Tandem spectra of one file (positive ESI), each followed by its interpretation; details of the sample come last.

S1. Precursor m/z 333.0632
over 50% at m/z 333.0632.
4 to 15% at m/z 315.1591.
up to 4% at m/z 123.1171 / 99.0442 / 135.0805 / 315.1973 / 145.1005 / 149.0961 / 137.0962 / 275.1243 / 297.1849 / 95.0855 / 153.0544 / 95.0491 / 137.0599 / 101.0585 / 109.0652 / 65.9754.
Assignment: The ion is C12H14N4NaO4S+. Likely class: Benzene and substituted derivatives. Another ion of the same compound would help confirm this. Eluted at 3.2 min.
Peaks: 95.0491: C6H7O+ | 95.0855: C7H11+ | 99.0442: C5H7O2+ | 109.0652: C7H9O+ | 135.0805: C9H11O+ loss of C3H3N4NaO3S | 137.0599: C8H9O2+ loss of C4H5N4NaO2S | 137.0962: C9H13O+ loss of C3HN4NaO3S | 149.0961: C10H13O+ loss of C2HN4NaO3S | 153.0544: C8H9O3+ loss of C4H5N4NaOS | 333.0632: precursor

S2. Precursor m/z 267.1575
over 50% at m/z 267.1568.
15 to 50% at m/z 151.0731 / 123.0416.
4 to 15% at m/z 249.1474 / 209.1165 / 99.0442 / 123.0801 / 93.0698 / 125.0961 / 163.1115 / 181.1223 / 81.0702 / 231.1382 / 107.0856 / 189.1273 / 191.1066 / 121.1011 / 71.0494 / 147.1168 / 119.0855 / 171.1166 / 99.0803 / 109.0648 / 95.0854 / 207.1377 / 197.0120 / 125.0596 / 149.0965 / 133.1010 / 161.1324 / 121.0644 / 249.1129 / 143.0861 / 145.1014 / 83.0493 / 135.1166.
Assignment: Ion formula probably C13H24NaO4+. The call may need more than this one scan. Eluted at 3.3 min.
Chance of each structure for C13H24O4 [M+Na]+: Brassylic acid, O=C(O)CCCCCCCCCCCC(=O)O, p=0.19 | CC(C)C(O)C1(C)CCC(C(=O)O)C(C)(C)O1, p=0.03 | something else, p=0.78
Peaks: 71.0494: C4H7O+ loss of C9H17NaO3 | 81.0702: C6H9+ loss of C7H15NaO4 | 83.0493: C5H7O+ loss of C8H17NaO3 | 93.0698: C7H9+ loss of C6H15NaO4 | 95.0854: C7H11+ loss of C6H13NaO4 | 99.0442: C5H7O2+ loss of C8H17NaO2 | 99.0803: C6H11O+ loss of C7H13NaO3 | 107.0856: C8H11+ loss of C5H13NaO4 | 109.0648: C7H9O+ loss of C6H15NaO3 | 119.0855: C9H11+ loss of C4H13NaO4 | 121.0644: C8H9O+ loss of C5H15NaO3 | 121.1011: C9H13+ loss of C4H11NaO4 | 123.0416: C5H8NaO2+ loss of C8H16O2 | 123.0801: C8H11O+ loss of C5H13NaO3 | 125.0596: C7H9O2+ loss of C6H15NaO2 | 125.0961: C8H13O+ loss of C5H11NaO3 | 133.1010: C10H13+ loss of C3H11NaO4 | 135.1166: C10H15+ loss of C3H9NaO4 | 143.0861: C11H11+ loss of C2H13NaO4 | 145.1014: C11H13+ loss of C2H11NaO4 | 147.1168: C11H15+ loss of C2H9NaO4 | 149.0965: C10H13O+ loss of C3H11NaO3 | 151.0731: C7H12NaO2+ loss of C6H12O2 | 161.1324: C12H17+ loss of CH7NaO4 | 163.1115: C11H15O+ loss of C2H9NaO3 | 171.1166: C13H15+ loss of H9NaO4 | 181.1223: C11H17O2+ loss of C2H7NaO2 | 189.1273: C13H17O+ loss of H7NaO3 | 207.1377: C13H19O2+ loss of H5NaO2 | 267.1568: precursor

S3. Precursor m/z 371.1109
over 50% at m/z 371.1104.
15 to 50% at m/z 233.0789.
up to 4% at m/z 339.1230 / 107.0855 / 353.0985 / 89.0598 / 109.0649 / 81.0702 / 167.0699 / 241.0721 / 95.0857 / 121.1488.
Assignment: C18H20NaO7+; most likely C18H20O7 as [M+Na]+. No structure assigned. This scan alone may not settle the call. Eluted at 3.3 min.
Peaks: 81.0702: C6H9+ | 89.0598: C4H9O2+ | 95.0857: C7H11+ | 107.0855: C8H11+ | 109.0649: C7H9O+ | 167.0699: C9H11O3+ | 233.0789: C11H14NaO4+ loss of C7H6O3 | 371.1104: precursor

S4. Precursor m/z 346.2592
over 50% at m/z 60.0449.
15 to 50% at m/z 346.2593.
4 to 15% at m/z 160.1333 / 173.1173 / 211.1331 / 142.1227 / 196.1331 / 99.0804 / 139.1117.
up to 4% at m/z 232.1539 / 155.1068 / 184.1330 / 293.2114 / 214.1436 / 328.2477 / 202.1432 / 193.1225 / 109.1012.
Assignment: The ion is C18H36NO5+. This scan alone may not settle the call. Eluted at 3.3 min.
Peaks: 99.0804: C6H11O+ | 139.1117: C9H15O+ | 160.1333: C8H18NO2+ loss of C10H18O3 | 173.1173: C9H17O3+ loss of C9H19NO2 | 346.2593: precursor

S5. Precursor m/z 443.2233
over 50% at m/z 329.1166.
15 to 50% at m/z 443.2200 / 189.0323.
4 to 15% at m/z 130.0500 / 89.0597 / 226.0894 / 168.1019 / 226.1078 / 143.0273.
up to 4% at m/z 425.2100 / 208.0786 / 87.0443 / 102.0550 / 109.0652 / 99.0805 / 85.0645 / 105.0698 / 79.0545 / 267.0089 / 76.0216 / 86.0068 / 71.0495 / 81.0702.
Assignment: Small ions: 130.0500 C5H8NO3+, 89.0597 C4H9O2+. Eluted at 3.3 min.

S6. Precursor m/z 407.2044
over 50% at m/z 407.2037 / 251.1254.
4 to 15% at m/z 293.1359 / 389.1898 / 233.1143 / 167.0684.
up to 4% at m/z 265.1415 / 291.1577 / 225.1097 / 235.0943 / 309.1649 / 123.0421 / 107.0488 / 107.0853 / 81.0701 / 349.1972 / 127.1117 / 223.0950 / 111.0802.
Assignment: Ion formula probably C20H32NaO7+. This scan alone may not settle the call. Eluted at 3.4 min.
Peaks: 167.0684: C7H12NaO3+ | 233.1143: C12H18NaO3+ loss of C8H14O4 | 251.1254: C12H20NaO4+ loss of C8H12O3 | 265.1415: C13H22NaO4+ loss of C7H10O3 | 291.1577: C15H24NaO4+ loss of C5H8O3 | 293.1359: C14H22NaO5+ loss of C6H10O2 | 407.2037: precursor

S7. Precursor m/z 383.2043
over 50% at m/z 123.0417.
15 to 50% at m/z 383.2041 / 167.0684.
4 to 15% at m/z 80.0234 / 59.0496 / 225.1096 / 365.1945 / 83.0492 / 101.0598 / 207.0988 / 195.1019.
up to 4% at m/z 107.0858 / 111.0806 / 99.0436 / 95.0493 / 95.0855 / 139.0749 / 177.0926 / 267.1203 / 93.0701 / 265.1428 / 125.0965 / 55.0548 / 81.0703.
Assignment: Ion formula probably C18H32NaO7+. Another ion of the same compound would help confirm this. Eluted at 3.4 min.
Peaks: 59.0496: C3H7O+ | 83.0492: C5H7O+ | 101.0598: C5H9O2+ | 123.0417: C5H8NaO2+ | 167.0684: C7H12NaO3+ | 195.1019: C11H15O3+ loss of C7H17NaO4 | 207.0988: C10H16NaO3+ loss of C8H16O4 | 225.1096: C10H18NaO4+ loss of C8H14O3 | 365.1945: C18H30NaO6+ loss of H2O | 383.2041: precursor

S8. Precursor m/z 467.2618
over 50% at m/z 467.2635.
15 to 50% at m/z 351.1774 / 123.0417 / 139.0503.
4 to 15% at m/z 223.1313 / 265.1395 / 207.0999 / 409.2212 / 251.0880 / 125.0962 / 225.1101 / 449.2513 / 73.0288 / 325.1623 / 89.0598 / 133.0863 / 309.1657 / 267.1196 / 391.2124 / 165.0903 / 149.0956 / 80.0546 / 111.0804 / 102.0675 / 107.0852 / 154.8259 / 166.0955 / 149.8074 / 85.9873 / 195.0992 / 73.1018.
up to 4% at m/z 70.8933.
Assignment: C23H40NaO8+; most likely C23H40O8 as [M+Na]+. No structure assigned. This scan alone may not settle the call. Eluted at 3.5 min.
Peaks: 73.0288: C3H5O2+ | 73.1018: C5H13+ | 89.0598: C4H9O2+ | 107.0852: C8H11+ | 111.0804: C7H11O+ | 123.0417: C5H8NaO2+ | 125.0962: C8H13O+ | 133.0863: C6H13O3+ | 149.0956: C10H13O+ | 165.0903: C10H13O2+ | 195.0992: C9H16NaO3+ | 207.0999: C10H16NaO3+ | 223.1313: C11H20NaO3+ | 225.1101: C10H18NaO4+ | 267.1196: C12H20NaO5+ | 325.1623: C15H26NaO6+ loss of C8H14O2 | 351.1774: C17H28NaO6+ loss of C6H12O2 | 449.2513: C23H38NaO7+ loss of H2O | 467.2635: precursor

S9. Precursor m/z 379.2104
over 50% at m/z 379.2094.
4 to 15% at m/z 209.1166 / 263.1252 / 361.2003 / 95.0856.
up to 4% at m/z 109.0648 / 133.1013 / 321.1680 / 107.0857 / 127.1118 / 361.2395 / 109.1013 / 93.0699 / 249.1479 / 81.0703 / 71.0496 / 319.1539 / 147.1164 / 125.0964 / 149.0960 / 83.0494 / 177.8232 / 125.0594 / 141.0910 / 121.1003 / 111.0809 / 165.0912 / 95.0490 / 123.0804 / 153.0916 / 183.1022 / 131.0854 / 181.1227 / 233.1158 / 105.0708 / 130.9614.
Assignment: Ion formula probably C19H32NaO6+. This scan alone may not settle the call. Eluted at 3.5 min.
Peaks: 71.0496: C4H7O+ | 81.0703: C6H9+ | 83.0494: C5H7O+ | 93.0699: C7H9+ | 95.0490: C6H7O+ | 95.0856: C7H11+ | 105.0708: C8H9+ | 107.0857: C8H11+ | 109.0648: C7H9O+ | 109.1013: C8H13+ | 111.0809: C7H11O+ | 121.1003: C9H13+ | 123.0804: C8H11O+ | 125.0594: C7H9O2+ | 125.0964: C8H13O+ | 127.1118: C8H15O+ | 131.0854: C10H11+ | 133.1013: C10H13+ | 141.0910: C8H13O2+ | 147.1164: C11H15+ | 149.0960: C10H13O+ | 153.0916: C9H13O2+ | 165.0912: C10H13O2+ | 181.1227: C11H17O2+ loss of C8H15NaO4 | 183.1022: C10H15O3+ loss of C9H17NaO3 | 209.1166: C12H17O3+ loss of C7H15NaO3 | 233.1158: C12H18NaO3+ loss of C7H14O3 | 249.1479: C15H21O3+ loss of C4H11NaO3 | 263.1252: C13H20NaO4+ loss of C6H12O2 | 321.1680: C16H26NaO5+ loss of C3H6O | 379.2094: precursor

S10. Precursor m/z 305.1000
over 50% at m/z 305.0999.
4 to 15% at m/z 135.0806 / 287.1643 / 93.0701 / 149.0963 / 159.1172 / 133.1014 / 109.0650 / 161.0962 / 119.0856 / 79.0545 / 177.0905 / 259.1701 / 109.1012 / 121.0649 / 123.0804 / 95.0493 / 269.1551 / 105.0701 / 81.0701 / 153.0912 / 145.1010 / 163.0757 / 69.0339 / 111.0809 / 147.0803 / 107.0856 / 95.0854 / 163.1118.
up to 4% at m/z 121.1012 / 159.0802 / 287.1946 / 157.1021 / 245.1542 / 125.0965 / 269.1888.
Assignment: Ion formula probably C14H18NaO6+. This scan alone may not settle the call. Eluted at 3.5 min.
Chance of each structure for C14H18O6 [M+Na]+: diethyl 2,5-dioxobicyclo[2.2.2]octane-1,4-dicarboxylate, CCOC(=O)C12CCC(C(=O)OCC)(CC1=O)C(=O)C2, p=0.15 | something else, p=0.85
Peaks: 69.0339: C4H5O+ | 79.0545: C6H7+ | 81.0701: C6H9+ | 93.0701: C7H9+ | 95.0493: C6H7O+ | 95.0854: C7H11+ | 105.0701: C8H9+ | 107.0856: C8H11+ loss of C6H7NaO6 | 109.0650: C7H9O+ loss of C7H9NaO5 | 109.1012: C8H13+ loss of C6H5NaO6 | 111.0809: C7H11O+ loss of C7H7NaO5 | 119.0856: C9H11+ loss of C5H7NaO6 | 121.0649: C8H9O+ loss of C6H9NaO5 | 121.1012: C9H13+ loss of C5H5NaO6 | 123.0804: C8H11O+ loss of C6H7NaO5 | 125.0965: C8H13O+ loss of C6H5NaO5 | 133.1014: C10H13+ loss of C4H5NaO6 | 135.0806: C9H11O+ loss of C5H7NaO5 | 145.1010: C11H13+ loss of C3H5NaO6 | 147.0803: C10H11O+ loss of C4H7NaO5 | 149.0963: C10H13O+ loss of C4H5NaO5 | 153.0912: C9H13O2+ loss of C5H5NaO4 | 157.1021: C12H13+ loss of C2H5NaO6 | 159.0802: C11H11O+ loss of C3H7NaO5 | 159.1172: C12H15+ loss of C2H3NaO6 | 161.0962: C11H13O+ loss of C3H5NaO5 | 163.0757: C10H11O2+ loss of C4H7NaO4 | 163.1118: C11H15O+ loss of C3H3NaO5 | 177.0905: C11H13O2+ loss of C3H5NaO4 | 305.0999: precursor

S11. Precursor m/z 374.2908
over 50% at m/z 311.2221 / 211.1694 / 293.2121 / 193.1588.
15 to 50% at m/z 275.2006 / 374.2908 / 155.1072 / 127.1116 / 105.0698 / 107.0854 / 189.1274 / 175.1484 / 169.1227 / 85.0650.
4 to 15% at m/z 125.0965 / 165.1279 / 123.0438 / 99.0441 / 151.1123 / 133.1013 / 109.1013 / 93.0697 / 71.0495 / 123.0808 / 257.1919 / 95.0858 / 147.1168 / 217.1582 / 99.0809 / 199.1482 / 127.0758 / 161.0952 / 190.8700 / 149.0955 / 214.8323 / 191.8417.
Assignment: Candidate ion formulas, none certain: C20H40NO5+ 0.75. Assuming C20H40NO5+: main product ions: 311.2221 C18H31O4+, 293.2121 C18H29O3+, 275.2006 C18H27O2+, 211.1694 C13H23O2+, 199.1482 C15H19+, 193.1588 C13H21O+, 189.1274 C13H17O+, 175.1484 C13H19+, 169.1227 C10H17O2+, 165.1279 C11H17O+, 161.0952 C11H13O+, 155.1072 C9H15O2+, 151.1123 C10H15O+, 149.0955 C10H13O+, 147.1168 C11H15+, 133.1013 C10H13+, 127.1116 C8H15O+, 127.0758 C7H11O2+, 125.0965 C8H13O+, 123.0808 C8H11O+, 123.0438 C7H7O2+, 109.1013 C8H13+, 107.0854 C8H11+, 105.0698 C8H9+, 99.0809 C6H11O+, 99.0441 C5H7O2+, 95.0858 C7H11+, 93.0697 C7H9+, 85.0650 C5H9O+, 71.0495 C4H7O+. Eluted at 3.5 min.

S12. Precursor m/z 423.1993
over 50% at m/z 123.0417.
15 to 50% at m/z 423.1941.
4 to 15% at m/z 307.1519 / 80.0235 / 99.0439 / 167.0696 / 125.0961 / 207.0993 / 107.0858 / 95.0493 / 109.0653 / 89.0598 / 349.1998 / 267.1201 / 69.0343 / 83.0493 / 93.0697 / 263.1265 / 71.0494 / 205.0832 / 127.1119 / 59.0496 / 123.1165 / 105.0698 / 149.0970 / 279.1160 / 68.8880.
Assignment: Ion formula probably C20H32NaO8+. Another ion of the same compound would help confirm this. Eluted at 3.6 min.
Peaks: 59.0496: C3H7O+ | 69.0343: C4H5O+ | 71.0494: C4H7O+ | 83.0493: C5H7O+ | 89.0598: C4H9O2+ | 93.0697: C7H9+ | 95.0493: C6H7O+ | 99.0439: C5H7O2+ | 105.0698: C8H9+ | 107.0858: C8H11+ | 109.0653: C7H9O+ | 123.0417: C5H8NaO2+ | 123.1165: C9H15+ | 125.0961: C8H13O+ | 127.1119: C8H15O+ | 149.0970: C10H13O+ | 167.0696: C9H11O3+ | 205.0832: C10H14NaO3+ | 207.0993: C10H16NaO3+ | 263.1265: C13H20NaO4+ loss of C7H12O4 | 267.1201: C12H20NaO5+ loss of C8H12O3 | 307.1519: C15H24NaO5+ loss of C5H8O3 | 349.1998: C18H30NaO5+ loss of C2H2O3 | 423.1941: precursor

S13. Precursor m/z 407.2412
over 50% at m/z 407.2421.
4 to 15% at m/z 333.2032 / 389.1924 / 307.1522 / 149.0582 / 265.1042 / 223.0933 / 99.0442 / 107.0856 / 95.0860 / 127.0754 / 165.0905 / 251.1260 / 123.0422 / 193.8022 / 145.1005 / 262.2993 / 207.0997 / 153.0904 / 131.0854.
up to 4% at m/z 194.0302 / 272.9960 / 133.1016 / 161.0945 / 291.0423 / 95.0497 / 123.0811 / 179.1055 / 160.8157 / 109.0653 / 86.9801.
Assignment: Ion formula probably C21H36NaO6+. This scan alone may not settle the call. Eluted at 3.6 min.
Peaks: 95.0497: C6H7O+ | 95.0860: C7H11+ | 99.0442: C5H7O2+ | 107.0856: C8H11+ | 109.0653: C7H9O+ | 123.0422: C5H8NaO2+ | 123.0811: C8H11O+ | 127.0754: C7H11O2+ | 131.0854: C10H11+ | 133.1016: C10H13+ | 145.1005: C11H13+ | 149.0582: C7H10NaO2+ | 153.0904: C9H13O2+ | 161.0945: C9H14NaO+ | 165.0905: C10H13O2+ | 207.0997: C10H16NaO3+ | 223.0933: C10H16NaO4+ loss of C11H20O2 | 251.1260: C12H20NaO4+ loss of C9H16O2 | 265.1042: C12H18NaO5+ loss of C9H18O | 307.1522: C15H24NaO5+ loss of C6H12O | 333.2032: C18H30NaO4+ loss of C3H6O2 | 407.2421: precursor

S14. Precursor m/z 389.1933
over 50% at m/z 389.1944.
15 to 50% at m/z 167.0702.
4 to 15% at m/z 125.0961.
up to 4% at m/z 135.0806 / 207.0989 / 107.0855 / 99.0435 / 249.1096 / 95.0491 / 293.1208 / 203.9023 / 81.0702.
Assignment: Ion formula probably C20H30NaO6+. Eluted at 3.6 min.
Chance of each structure for C20H30O6 [M+Na]+: CC1=CC2OC3C(OC4CCCCO4)C(O)C(C)(C2(CO)CC1)C31CO1, p=0.11 | something else, p=0.89
Peaks: 81.0702: C6H9+ | 95.0491: C6H7O+ | 99.0435: C5H7O2+ | 107.0855: C8H11+ | 125.0961: C8H13O+ | 135.0806: C9H11O+ | 167.0702: C9H11O3+ | 207.0989: C10H16NaO3+ loss of C10H14O3 | 249.1096: C12H18NaO4+ loss of C8H12O2 | 389.1944: precursor

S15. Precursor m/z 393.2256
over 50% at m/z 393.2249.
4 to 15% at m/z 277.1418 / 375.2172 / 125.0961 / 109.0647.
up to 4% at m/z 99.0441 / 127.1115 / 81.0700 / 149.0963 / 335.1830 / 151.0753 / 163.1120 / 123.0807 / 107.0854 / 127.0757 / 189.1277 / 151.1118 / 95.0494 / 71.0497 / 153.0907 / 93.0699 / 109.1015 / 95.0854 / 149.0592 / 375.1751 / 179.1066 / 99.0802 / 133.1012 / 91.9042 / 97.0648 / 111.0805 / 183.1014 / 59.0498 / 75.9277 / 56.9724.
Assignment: Small ions: 163.1120 C11H15O+, 151.1118 C10H15O+, 149.0963 C10H13O+, 133.1012 C10H13+, 127.1115 C8H15O+, 127.0757 C7H11O2+, 125.0961 C8H13O+, 123.0807 C8H11O+, 111.0805 C7H11O+, 109.1015 C8H13+, 109.0647 C7H9O+, 107.0854 C8H11+, 99.0802 C6H11O+, 99.0441 C5H7O2+, 97.0648 C6H9O+, 95.0854 C7H11+, 95.0494 C6H7O+, 93.0699 C7H9+, 81.0700 C6H9+, 71.0497 C4H7O+. Eluted at 3.6 min.

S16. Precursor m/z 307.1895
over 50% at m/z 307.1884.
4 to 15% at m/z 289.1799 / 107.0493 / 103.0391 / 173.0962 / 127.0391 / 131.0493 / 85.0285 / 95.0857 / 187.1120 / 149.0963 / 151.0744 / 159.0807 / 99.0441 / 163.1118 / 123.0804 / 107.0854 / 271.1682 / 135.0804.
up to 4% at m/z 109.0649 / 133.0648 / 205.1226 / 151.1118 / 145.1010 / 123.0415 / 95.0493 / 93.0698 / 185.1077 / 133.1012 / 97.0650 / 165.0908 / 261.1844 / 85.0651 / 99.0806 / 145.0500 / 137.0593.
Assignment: Mass differences fit H2O to 289.1799, 2 H2O to 271.1682, CH2O2 to 261.1844. Candidate ion formulas, none certain: C18H27O4+ 0.89. Assuming C18H27O4+: main product ions: 289.1799 C18H25O3+, 261.1844 C17H25O2+, 205.1226 C13H17O2+, 187.1120 C13H15O+, 173.0962 C12H13O+, 165.0908 C10H13O2+, 163.1118 C11H15O+, 159.0807 C11H11O+, 151.1118 C10H15O+, 149.0963 C10H13O+, 145.1010 C11H13+, 145.0500 C6H9O4+, 137.0593 C8H9O2+, 135.0804 C9H11O+, 133.1012 C10H13+, 133.0648 C9H9O+, 131.0493 C9H7O+, 127.0391 C6H7O3+, 123.0804 C8H11O+, 109.0649 C7H9O+, 107.0854 C8H11+, 107.0493 C7H7O+, 103.0391 C4H7O3+, 99.0806 C6H11O+, 99.0441 C5H7O2+, 97.0650 C6H9O+, 95.0857 C7H11+, 95.0493 C6H7O+, 93.0698 C7H9+, 85.0651 C5H9O+, 85.0285 C4H5O2+. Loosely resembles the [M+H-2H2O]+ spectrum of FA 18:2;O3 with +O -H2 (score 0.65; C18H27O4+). Eluted at 3.6 min.

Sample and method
Organism: Homo sapiens
MS platform: Q Exactive
Sample metadata: extract: ethanol-water (1:1); treatment: bacteriophage therapy with antibiotics; material: skin swab; clinical group: Staphylococcus aureus device infection; method: C18 reverse phase, positive ESI, Q Exactive; time: day 14
Title: Bacteriophage
